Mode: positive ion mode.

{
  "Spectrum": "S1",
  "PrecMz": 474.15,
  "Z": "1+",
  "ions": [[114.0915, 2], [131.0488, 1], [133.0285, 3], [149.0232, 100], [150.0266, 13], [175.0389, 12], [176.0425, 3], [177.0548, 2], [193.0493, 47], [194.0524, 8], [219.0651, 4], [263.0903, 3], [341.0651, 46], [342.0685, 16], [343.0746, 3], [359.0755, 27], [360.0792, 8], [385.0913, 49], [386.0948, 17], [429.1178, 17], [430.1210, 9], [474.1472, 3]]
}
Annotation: Best ion formula, uncertain: C24H25O10+. The selected precursor is its M+1 isotope peak. Estimated probability 0.72. RT 4.0 min.

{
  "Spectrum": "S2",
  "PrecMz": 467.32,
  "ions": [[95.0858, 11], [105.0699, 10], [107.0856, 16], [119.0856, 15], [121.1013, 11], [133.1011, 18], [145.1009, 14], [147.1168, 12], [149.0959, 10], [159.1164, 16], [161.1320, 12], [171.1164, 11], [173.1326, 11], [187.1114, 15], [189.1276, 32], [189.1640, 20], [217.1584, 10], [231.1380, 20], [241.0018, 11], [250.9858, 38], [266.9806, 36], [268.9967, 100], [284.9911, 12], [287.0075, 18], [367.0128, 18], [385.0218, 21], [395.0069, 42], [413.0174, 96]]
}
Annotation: Low-mass fragments fit 173.1326 C13H17+, 171.1164 C13H15+, 161.1320 C12H17+, 159.1164 C12H15+, 119.0856 C9H11+, 107.0856 C8H11+, 105.0699 C8H9+, 95.0858 C7H11+. RT 4.1 min.

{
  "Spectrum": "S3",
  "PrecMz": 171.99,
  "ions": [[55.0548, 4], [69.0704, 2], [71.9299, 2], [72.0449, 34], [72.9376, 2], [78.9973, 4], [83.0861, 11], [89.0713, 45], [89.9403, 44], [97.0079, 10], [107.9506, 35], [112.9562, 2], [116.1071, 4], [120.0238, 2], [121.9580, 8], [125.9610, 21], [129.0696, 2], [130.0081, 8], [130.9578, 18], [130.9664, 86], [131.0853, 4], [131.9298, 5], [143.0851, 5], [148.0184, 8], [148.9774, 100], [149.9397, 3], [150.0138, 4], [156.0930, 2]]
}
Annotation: Reads as inorganic or metal-containing ion. Estimated probability 0.80. RT 4.1 min.

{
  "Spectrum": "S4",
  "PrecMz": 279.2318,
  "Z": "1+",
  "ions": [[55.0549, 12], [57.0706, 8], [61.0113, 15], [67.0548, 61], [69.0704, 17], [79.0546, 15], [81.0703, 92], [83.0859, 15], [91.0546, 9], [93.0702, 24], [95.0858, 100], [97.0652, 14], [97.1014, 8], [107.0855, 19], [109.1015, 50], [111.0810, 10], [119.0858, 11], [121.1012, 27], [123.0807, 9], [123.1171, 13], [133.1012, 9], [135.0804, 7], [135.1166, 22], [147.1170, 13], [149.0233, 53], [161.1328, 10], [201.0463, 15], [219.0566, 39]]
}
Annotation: Low-mass fragments fit 161.1328 C12H17+, 123.0807 C8H11O+, 119.0858 C9H11+, 111.0810 C7H11O+, 109.1015 C8H13+, 107.0855 C8H11+, 97.1014 C7H13+, 97.0652 C6H9O+, 95.0858 C7H11+, 93.0702 C7H9+, 91.0546 C7H7+, 83.0859 C6H11+, 81.0703 C6H9+, 79.0546 C6H7+, 69.0704 C5H9+, 67.0548 C5H7+, 57.0706 C4H9+, 55.0549 C4H7+. RT 4.0 min.

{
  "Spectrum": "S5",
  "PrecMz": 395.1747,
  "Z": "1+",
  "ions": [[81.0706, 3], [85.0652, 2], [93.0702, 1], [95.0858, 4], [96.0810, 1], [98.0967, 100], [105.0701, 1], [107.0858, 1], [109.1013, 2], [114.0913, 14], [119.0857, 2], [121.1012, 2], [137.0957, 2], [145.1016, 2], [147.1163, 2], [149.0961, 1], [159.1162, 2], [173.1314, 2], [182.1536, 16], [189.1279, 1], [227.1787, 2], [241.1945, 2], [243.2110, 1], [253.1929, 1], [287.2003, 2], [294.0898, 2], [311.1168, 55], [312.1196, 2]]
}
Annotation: Low-mass fragments fit 98.0967 C6H12N+. RT 4.0 min.

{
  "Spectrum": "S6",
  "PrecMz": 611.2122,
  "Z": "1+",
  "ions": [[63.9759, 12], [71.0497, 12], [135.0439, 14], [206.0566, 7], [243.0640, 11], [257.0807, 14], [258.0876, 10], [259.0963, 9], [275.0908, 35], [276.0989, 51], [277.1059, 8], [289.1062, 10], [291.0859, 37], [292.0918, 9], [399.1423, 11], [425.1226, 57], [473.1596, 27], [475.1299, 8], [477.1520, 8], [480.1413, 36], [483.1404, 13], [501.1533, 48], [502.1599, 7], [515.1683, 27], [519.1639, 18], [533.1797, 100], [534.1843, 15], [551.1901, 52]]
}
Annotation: Low-mass fragments fit 71.0497 C4H7O+. RT 4.2 min.

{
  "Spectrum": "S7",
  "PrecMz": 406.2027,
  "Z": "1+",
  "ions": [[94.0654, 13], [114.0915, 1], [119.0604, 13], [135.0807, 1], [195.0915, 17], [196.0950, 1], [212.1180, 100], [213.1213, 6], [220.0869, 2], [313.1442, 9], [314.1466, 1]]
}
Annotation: Low-mass fragments fit 119.0604 C7H7N2+, 94.0654 C6H8N+. RT 4.1 min.

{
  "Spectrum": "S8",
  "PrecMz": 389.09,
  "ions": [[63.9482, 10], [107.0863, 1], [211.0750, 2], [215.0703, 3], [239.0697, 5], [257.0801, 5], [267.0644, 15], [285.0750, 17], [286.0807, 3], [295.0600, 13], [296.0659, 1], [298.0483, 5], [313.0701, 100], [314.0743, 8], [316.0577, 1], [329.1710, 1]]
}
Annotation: Reads as metal adduct ion. Estimated probability 0.77. RT 4.0 min.

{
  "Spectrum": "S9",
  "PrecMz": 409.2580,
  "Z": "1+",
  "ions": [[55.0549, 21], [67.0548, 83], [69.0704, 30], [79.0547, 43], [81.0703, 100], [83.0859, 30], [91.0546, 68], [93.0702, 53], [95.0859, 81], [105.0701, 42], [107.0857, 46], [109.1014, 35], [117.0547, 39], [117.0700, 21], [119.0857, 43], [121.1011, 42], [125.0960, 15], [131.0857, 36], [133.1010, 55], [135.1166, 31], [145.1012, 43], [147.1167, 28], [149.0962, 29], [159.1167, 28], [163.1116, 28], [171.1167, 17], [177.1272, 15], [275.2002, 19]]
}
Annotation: Low-mass fragments fit 171.1167 C13H15+, 159.1167 C12H15+, 131.0857 C10H11+, 119.0857 C9H11+, 117.0700 C9H9+, 117.0547 C5H9O3+, 109.1014 C8H13+, 107.0857 C8H11+, 105.0701 C8H9+, 95.0859 C7H11+, 93.0702 C7H9+, 91.0546 C7H7+, 83.0859 C6H11+, 81.0703 C6H9+, 79.0547 C6H7+, 69.0704 C5H9+, 67.0548 C5H7+, 55.0549 C4H7+. Commonly read as 91.0546 (benzyl or tropylium), though other structures fit. RT 4.2 min.

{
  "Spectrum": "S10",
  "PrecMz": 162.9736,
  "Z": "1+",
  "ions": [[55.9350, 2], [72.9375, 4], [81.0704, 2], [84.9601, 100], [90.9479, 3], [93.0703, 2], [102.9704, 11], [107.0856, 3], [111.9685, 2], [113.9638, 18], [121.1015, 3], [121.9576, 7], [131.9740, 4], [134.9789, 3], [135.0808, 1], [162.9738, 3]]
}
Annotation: Reads as inorganic or metal-containing ion. Estimated probability 0.80. RT 4.0 min.

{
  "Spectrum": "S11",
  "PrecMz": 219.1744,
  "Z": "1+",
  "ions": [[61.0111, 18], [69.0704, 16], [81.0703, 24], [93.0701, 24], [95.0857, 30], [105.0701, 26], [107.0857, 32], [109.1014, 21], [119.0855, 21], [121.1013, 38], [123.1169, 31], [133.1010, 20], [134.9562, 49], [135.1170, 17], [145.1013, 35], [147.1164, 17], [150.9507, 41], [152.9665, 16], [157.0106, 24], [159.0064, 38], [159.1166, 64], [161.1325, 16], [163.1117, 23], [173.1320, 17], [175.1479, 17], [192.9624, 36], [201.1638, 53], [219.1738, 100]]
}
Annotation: Low-mass fragments fit 173.1320 C13H17+, 161.1325 C12H17+, 159.1166 C12H15+, 119.0855 C9H11+, 109.1014 C8H13+, 107.0857 C8H11+, 105.0701 C8H9+, 95.0857 C7H11+, 93.0701 C7H9+, 81.0703 C6H9+, 69.0704 C5H9+. RT 4.1 min.

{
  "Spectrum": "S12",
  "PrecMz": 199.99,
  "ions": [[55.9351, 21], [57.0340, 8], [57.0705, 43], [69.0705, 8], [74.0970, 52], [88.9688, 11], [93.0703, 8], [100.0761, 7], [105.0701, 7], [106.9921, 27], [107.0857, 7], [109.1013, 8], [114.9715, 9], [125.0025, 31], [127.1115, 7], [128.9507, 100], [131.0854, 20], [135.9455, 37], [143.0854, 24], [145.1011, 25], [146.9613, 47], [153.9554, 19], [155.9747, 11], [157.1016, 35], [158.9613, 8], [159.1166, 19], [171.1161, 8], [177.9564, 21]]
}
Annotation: Probably not a sample metabolite as such: iron adduct ion, FeC4H13O3Cl+. Estimated probability 0.94. RT 4.1 min.

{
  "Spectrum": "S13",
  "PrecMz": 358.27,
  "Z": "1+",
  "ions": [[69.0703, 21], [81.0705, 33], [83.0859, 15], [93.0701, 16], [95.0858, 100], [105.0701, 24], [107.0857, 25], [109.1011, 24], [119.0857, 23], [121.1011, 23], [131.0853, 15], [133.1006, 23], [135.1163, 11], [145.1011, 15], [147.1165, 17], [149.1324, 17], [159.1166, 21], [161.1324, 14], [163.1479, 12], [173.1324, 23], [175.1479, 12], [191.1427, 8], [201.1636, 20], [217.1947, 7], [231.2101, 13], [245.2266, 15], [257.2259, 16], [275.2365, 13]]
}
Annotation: Low-mass fragments fit 163.1479 C12H19+, 161.1324 C12H17+, 149.1324 C11H17+, 131.0853 C10H11+, 119.0857 C9H11+, 109.1011 C8H13+, 107.0857 C8H11+, 105.0701 C8H9+, 95.0858 C7H11+, 93.0701 C7H9+, 83.0859 C6H11+, 81.0705 C6H9+, 69.0703 C5H9+. RT 4.1 min.

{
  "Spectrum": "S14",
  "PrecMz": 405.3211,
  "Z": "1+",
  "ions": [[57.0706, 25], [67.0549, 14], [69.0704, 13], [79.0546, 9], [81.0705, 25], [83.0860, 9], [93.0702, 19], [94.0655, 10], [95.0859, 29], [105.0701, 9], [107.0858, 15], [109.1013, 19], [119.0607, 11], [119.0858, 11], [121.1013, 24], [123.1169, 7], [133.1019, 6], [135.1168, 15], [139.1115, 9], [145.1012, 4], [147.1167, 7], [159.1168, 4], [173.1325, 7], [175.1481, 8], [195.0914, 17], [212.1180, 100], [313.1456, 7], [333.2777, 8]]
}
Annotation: Low-mass fragments fit 173.1325 C13H17+, 119.0858 C9H11+, 119.0607 C7H7N2+, 109.1013 C8H13+, 107.0858 C8H11+, 105.0701 C8H9+, 95.0859 C7H11+, 94.0655 C6H8N+, 93.0702 C7H9+, 83.0860 C6H11+, 81.0705 C6H9+, 79.0546 C6H7+, 69.0704 C5H9+, 67.0549 C5H7+, 57.0706 C4H9+. RT 4.2 min.

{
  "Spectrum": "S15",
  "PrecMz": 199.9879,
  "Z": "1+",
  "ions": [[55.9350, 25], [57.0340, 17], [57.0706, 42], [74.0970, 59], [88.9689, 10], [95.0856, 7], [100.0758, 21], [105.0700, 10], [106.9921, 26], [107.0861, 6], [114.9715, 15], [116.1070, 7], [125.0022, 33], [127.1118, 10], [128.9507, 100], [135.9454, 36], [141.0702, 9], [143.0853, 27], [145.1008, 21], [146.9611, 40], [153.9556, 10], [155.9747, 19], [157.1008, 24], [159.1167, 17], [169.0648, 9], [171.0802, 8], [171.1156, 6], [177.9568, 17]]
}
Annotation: Probably not a sample metabolite as such: iron adduct ion, FeC5H8N2O3+. Estimated probability 0.96. RT 4.0 min.

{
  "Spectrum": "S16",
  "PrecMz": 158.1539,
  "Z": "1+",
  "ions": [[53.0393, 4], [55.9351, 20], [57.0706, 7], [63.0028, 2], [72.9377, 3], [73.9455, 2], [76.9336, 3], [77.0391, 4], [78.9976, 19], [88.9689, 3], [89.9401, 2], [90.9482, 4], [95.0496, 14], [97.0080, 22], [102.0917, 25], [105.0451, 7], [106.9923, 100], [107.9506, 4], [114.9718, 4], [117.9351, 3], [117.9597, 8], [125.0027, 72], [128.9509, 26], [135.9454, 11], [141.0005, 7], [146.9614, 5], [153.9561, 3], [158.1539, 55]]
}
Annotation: Low-mass fragments fit 102.0917 C5H12NO+, 57.0706 C4H9+. RT 3.9 min.

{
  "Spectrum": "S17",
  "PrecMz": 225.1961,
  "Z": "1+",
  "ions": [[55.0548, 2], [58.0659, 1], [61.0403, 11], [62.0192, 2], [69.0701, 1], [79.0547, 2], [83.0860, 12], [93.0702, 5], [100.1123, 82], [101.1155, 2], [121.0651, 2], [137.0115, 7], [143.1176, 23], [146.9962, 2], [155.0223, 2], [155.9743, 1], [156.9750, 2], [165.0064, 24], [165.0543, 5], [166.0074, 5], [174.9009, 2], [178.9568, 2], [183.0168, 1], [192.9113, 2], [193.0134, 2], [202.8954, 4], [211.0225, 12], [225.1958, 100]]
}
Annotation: Low-mass fragments fit 100.1123 C6H14N+, 93.0702 C7H9+, 83.0860 C6H11+. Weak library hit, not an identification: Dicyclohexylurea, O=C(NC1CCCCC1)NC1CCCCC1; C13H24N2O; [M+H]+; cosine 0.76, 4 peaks. RT 4.0 min.

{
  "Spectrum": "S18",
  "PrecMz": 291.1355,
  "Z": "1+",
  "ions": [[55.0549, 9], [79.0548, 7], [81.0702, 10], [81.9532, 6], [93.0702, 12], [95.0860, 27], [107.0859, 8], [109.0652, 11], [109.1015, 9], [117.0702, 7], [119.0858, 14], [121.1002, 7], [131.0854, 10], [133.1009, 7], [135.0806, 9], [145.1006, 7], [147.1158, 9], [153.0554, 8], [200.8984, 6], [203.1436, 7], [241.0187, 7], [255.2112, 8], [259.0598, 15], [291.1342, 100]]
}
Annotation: Low-mass fragments fit 153.0554 C8H9O3+, 131.0854 C10H11+, 119.0858 C9H11+, 117.0702 C9H9+, 109.1015 C8H13+, 109.0652 C7H9O+, 107.0859 C8H11+, 95.0860 C7H11+, 93.0702 C7H9+, 81.0702 C6H9+, 79.0548 C6H7+, 55.0549 C4H7+. RT 4.2 min.

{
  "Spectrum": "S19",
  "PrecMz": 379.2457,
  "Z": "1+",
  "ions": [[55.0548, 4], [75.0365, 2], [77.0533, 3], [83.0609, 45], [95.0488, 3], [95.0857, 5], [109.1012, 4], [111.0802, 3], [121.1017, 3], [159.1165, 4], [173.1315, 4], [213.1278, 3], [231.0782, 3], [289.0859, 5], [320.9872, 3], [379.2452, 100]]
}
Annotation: Low-mass fragments fit 159.1165 C12H15+, 109.1012 C8H13+, 95.0857 C7H11+, 83.0609 C4H7N2+, 55.0548 C4H7+. RT 4.1 min.

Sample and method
Organism: Euphorbiaceae
MS platform: Q-Exactive Plus
Preparation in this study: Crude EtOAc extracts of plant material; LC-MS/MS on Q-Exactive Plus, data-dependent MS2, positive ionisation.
Extract: ethyl acetate
Setting: New Caledonia
Method: Q-Exactive Plus, ddMS2, positive mode
Material: plant crude extract
Title: New Caledonian Euphorbiaceae part2
